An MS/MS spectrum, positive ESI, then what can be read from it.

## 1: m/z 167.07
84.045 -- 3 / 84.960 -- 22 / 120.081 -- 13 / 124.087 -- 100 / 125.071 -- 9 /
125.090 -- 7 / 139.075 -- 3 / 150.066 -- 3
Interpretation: Unknown. Elutes at 10.2 min.

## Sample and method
Species: Nostoc punctiforme
Mass spectrometer: Q Exactive
Preparation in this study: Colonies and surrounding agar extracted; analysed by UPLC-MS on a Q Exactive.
Genotype: wild type
Strain: ATCC 29133 (PCC 73102)
Extract: colony and surrounding agar
Medium: BG110 agar (no nitrogen)
Data set: Nostoc punctiforme ATCC 29133
MassIVE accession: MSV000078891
